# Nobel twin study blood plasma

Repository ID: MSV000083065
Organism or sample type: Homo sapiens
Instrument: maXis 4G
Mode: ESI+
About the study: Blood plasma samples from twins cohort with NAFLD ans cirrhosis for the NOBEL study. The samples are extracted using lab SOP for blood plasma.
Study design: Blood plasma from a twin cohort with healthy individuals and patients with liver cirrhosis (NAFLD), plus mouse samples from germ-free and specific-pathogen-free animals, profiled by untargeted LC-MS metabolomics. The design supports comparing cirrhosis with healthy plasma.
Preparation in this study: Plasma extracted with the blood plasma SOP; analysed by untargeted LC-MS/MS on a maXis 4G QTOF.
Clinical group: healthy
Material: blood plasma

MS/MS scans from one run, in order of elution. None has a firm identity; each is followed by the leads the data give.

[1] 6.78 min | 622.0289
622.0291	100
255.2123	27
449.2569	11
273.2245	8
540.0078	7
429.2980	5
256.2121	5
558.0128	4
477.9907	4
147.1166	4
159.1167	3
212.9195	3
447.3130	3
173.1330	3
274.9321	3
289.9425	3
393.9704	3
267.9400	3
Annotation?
Mass differences fit CH2O2 + H2O to 558.0128. Small ions: 173.1330 C13H17+, 159.1167 C12H15+, 147.1166 C11H15+.

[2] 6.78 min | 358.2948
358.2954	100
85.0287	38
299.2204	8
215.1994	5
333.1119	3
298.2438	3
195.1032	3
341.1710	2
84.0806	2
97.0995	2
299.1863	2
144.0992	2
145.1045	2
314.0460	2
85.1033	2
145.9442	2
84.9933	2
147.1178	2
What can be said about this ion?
Ion formula probably C20H40NO4+. Likely class: Fatty Acyls.
Peak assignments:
- 358.2954: C20H40NO4+ (precursor)
- 85.0287: C4H5O2+
- 84.0806: C5H10N+

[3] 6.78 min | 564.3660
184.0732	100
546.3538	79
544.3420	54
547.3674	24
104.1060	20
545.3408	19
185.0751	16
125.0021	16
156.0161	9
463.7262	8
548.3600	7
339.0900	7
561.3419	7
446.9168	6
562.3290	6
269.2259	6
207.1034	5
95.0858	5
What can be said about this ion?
Ion formula probably C28H55NO8P+. This scan alone may not settle the call.

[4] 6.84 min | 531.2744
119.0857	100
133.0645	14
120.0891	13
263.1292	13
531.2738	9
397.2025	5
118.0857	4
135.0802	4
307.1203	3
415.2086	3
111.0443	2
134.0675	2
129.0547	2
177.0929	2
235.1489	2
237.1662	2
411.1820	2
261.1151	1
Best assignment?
Small ions: 133.0645 C9H9O+, 119.0857 C9H11+.

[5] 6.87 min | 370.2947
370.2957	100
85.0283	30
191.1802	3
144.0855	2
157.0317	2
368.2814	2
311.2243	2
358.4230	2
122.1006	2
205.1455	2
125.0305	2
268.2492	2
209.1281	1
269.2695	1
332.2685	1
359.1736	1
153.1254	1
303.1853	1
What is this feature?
Ion formula probably C21H40NO4+.
Peak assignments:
- 370.2957: C21H40NO4+ (precursor)
- 191.1802: C14H23+
- 85.0283: C4H5O2+

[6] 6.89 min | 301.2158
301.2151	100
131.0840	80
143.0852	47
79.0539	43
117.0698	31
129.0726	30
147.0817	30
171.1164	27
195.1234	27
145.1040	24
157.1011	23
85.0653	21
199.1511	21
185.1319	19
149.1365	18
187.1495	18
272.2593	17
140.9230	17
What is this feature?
The ion is C20H29O2+. Some main peaks are unassigned, so the spectrum may be mixed.

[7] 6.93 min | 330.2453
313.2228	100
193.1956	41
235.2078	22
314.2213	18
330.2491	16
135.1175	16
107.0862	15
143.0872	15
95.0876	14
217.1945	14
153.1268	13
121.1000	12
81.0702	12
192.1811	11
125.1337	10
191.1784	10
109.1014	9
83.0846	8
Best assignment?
Ion formula probably C18H36NO2S+. This scan alone may not settle the call.

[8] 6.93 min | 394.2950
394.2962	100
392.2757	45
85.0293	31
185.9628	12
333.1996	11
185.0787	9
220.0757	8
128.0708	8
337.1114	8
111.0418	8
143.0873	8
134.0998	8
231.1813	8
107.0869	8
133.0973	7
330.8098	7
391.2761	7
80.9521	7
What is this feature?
Ion formula probably C23H40NO4+. This scan alone may not settle the call.

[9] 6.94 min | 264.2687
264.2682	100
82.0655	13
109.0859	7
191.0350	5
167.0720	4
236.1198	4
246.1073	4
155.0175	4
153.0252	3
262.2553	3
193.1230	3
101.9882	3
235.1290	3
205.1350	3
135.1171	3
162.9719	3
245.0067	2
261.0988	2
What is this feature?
Ion formula probably C18H34N+.

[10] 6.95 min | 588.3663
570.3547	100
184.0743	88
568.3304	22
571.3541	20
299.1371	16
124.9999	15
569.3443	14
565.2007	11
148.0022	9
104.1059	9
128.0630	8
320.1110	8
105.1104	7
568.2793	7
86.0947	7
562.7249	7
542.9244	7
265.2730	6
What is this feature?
The ion is C30H55NO8P+. This scan alone may not settle the call.
Peak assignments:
- 570.3547: C30H53NO7P+
- 124.9999: C2H6O4P+

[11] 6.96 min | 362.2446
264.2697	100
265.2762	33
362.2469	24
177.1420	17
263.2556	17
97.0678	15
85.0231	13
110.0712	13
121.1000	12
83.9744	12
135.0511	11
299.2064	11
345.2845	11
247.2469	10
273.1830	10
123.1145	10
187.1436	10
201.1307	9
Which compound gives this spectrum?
Ion formula probably C18H37NO4P+. This scan alone may not settle the call.

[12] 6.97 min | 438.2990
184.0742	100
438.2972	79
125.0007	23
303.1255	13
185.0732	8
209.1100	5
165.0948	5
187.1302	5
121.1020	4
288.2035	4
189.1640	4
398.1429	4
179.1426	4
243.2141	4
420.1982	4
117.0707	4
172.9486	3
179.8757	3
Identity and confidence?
Ion formula probably C21H45NO6P+. This scan alone may not settle the call.
Peak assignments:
- 438.2972: C21H45NO6P+ (precursor)
- 125.0007: C2H6O4P+
- 121.1020: C9H13+

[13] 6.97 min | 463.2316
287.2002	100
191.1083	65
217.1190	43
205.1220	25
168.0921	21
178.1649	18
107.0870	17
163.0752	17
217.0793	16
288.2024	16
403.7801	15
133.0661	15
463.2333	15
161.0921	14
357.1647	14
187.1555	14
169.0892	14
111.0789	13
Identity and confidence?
The ion is C25H35O8+. This scan alone may not settle the call.

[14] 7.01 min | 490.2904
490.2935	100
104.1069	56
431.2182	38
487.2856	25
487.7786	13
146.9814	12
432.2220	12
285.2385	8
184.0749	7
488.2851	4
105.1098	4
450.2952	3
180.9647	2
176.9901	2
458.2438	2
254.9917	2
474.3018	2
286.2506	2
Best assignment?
A weak lead: LPC 14:0, C22H46NO7P, [M+Na]+.
Peak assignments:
- 490.2935: C22H46NNaO7P+ (precursor)
- 431.2182: C19H37NaO7P+
- 146.9814: C2H5NaO4P+
- 104.1069: C5H14NO+

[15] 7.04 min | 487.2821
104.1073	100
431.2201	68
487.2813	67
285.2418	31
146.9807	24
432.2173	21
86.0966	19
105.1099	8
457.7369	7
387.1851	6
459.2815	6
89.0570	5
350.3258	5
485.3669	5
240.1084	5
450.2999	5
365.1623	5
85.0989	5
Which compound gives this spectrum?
Mass differences fit C4H8 to 431.2201. Small ions: 104.1073 C5H14NO+, 86.0966 C5H12N+. Commonly read as 104.1073 (choline), 86.0966 (leucine or isoleucine immonium), though other structures fit.

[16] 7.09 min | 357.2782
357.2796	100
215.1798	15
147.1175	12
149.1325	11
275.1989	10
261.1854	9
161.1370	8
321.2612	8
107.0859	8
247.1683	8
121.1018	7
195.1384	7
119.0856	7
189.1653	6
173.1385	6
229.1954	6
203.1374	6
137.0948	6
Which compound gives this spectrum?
Ion formula probably C24H37O2+.

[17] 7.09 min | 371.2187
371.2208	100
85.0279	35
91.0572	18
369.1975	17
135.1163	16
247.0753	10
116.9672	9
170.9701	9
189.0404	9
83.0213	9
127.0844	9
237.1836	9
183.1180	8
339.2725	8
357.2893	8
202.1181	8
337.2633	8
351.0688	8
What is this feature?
Ion formula probably C21H32NaO4+. This scan alone may not settle the call.

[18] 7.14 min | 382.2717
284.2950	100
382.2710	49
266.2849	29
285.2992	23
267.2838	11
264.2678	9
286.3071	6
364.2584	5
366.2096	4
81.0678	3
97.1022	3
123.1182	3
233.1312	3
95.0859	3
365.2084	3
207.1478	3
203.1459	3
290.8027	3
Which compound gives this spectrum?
A weak lead: SPBP 18:0;O2, C18H40NO5P, [M+H]+. This scan alone may not settle the call.
Peak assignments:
- 382.2710: C18H41NO5P+ (precursor)
- 284.2950: C18H38NO+

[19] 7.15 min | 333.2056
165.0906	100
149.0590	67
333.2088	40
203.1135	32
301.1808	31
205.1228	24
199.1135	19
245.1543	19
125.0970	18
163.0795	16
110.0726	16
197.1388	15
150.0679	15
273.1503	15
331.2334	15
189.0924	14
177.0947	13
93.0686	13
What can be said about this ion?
Ion formula probably C20H29O4+.
Possible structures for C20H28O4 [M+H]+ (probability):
- CC(C)c1c(O)cc2c(c1O)CCC1C(C)C(C(=O)O)CCC21C (0.09)
- Carnosic acid, CC(C)c1cc2c(c(O)c1O)C1(C(=O)O)CCCC(C)(C)C1CC2 (0.03)
- none of these (0.88)
Peak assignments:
- 333.2088: C20H29O4+ (precursor)
- 301.1808: C19H25O3+
- 245.1543: C16H21O2+
- 205.1228: C13H17O2+
- 165.0906: C10H13O2+
- 150.0679: C9H10O2+•
- 149.0590: C9H9O2+
- 125.0970: C8H13O+

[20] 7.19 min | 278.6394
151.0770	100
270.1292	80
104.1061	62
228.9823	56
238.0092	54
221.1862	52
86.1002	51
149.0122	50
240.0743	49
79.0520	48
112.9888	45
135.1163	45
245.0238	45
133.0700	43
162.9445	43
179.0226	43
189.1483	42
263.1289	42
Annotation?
Unassigned.

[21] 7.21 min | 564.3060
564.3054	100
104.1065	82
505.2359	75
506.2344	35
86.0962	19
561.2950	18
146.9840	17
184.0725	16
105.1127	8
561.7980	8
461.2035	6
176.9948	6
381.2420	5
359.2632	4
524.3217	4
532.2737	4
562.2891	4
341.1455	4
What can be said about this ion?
Ion formula probably C28H48NNaO7P+. This scan alone may not settle the call.

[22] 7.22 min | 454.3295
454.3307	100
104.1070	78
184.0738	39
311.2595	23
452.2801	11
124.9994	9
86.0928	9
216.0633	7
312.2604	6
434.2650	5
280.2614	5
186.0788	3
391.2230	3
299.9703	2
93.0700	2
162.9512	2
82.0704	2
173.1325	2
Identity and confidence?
Likely the lipid LPC O-14:0 (C22H48NO6P, [M+H]+).
Peak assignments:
- 454.3307: C22H49NO6P+ (precursor)
- 216.0633: C5H15NO6P+
- 124.9994: C2H6O4P+
- 104.1070: C5H14NO+

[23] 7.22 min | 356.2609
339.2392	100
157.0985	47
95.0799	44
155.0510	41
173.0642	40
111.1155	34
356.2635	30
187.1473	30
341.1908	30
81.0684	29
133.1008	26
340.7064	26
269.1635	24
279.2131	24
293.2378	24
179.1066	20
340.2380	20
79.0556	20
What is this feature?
Ion formula probably C20H38NO2S+. This scan alone may not settle the call. Some main peaks are unassigned, so the spectrum may be mixed.

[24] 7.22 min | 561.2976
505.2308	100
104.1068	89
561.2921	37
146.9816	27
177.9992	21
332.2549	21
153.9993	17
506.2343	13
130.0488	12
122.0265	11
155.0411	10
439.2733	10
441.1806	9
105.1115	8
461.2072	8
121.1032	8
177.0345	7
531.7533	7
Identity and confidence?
Small ions: 104.1068 C5H14NO+. Commonly read as 104.1068 (choline), though other structures fit.

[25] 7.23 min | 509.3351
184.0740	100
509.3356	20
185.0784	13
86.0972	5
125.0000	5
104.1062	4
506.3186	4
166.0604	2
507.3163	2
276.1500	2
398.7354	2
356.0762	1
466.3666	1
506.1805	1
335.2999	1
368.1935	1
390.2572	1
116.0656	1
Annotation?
Ion formula probably C24H50N2O7P+. This scan alone may not settle the call.
Possible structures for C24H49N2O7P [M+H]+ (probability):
- CCCCCCCCCCCCCCCC(=O)NC(COP(=O)([O-])OCC[N+](C)(C)C)C(=O)O (0.25)
- none of these (0.75)
Peak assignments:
- 509.3356: C24H50N2O7P+ (precursor)
- 125.0000: C2H6O4P+
- 104.1062: C5H14NO+
- 86.0972: C5H12N+
